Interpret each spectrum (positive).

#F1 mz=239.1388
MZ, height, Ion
55.055, 401, C4H7+ (C8H12N2O3 lost)
67.055, 87, C5H7+ (C7H12N2O3 lost)
83.086, 635, C6H11+ (C6H8N2O3 lost)
89.060, 68, 
109.101, 256, C8H13+ (C4H6N2O3 lost)
115.039, 210, C5H7O3+ (C7H12N2 lost)
126.091, 999, C7H12NO+ (C5H7NO2 lost)
175.112, 78, 
209.017, 60, 
221.155, 86, 
-> Best ion formula, uncertain: C12H19N2O3+. Observed at 3.2 min.

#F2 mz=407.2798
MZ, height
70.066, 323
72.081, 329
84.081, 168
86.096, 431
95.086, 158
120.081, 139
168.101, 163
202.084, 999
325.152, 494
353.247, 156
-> Precursor loses 3 H2O to 353.247. Small ions: 120.081 C8H10N+, 95.086 C7H11+, 86.096 C5H12N+, 84.081 C5H10N+, 72.081 C4H10N+, 70.066 C4H8N+. Observed at 3.2 min.

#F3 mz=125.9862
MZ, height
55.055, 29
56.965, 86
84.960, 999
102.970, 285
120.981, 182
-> Reads as calcium adduct ion (CaC3H4NO2+). Observed at 3.2 min.

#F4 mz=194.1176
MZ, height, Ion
58.066, 137, C3H8N+ (C8H8O2 lost)
69.070, 65, C5H9+ (C6H7NO2 lost)
105.070, 14, 
107.049, 17, 
133.101, 37, C10H13+ (CH3NO2 lost)
135.044, 556, C8H7O2+ (C3H9N lost)
135.080, 14, 
147.116, 14, 
149.060, 19, 
194.118, 999, C11H16NO2+ precursor
-> [M]+ of C11H16NO2; best candidate, uncertain: (4-carboxyphenyl)methyl-trimethylazanium, C[N+](C)(C)Cc1ccc(C(=O)O)cc1. Observed at 3.2 min.
Structure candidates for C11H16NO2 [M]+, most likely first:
- 55% (4-carboxyphenyl)methyl-trimethylazanium, C[N+](C)(C)Cc1ccc(C(=O)O)cc1
- 6% (3-carboxyphenyl)methyl-trimethylazanium, C[N+](C)(C)Cc1cccc(C(=O)O)c1
- 39% not listed

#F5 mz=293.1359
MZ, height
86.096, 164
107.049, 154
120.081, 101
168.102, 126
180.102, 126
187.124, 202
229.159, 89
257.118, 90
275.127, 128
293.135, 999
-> Precursor loses H2O to 275.127. Small ions: 120.081 C8H10N+, 86.096 C5H12N+. Observed at 3.2 min.

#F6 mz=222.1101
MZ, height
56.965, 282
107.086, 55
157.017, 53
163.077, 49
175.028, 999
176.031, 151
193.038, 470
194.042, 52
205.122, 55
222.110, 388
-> The ion is C10H17NNaO3+. Another ion of the same compound would help confirm this. Much of the strong signal is not assigned to this ion. Observed at 3.2 min.

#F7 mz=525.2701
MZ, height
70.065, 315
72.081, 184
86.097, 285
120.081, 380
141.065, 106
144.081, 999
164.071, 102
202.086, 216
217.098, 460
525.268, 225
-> Candidate ion formulas, none certain: C28H37N4O6+ (score 0.09, explains 100%). Small ions: 144.081 C10H10N+, 141.065 C6H9N2O2+, 120.081 C8H10N+, 86.097 C5H12N+, 72.081 C4H10N+, 70.065 C4H8N+. Observed at 3.2 min.

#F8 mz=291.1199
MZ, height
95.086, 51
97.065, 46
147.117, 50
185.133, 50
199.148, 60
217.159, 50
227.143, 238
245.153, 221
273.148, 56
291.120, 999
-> Best ion formula, uncertain: C14H20NaO5+. This scan alone may not settle the call. Observed at 3.2 min.

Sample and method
Sample origin: Rattus norvegicus
Mass spectrometer: maXis
Study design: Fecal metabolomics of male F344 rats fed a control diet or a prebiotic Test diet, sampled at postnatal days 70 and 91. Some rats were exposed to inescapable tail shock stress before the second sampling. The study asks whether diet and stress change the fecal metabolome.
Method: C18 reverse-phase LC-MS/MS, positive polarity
Material: feces
Dataset: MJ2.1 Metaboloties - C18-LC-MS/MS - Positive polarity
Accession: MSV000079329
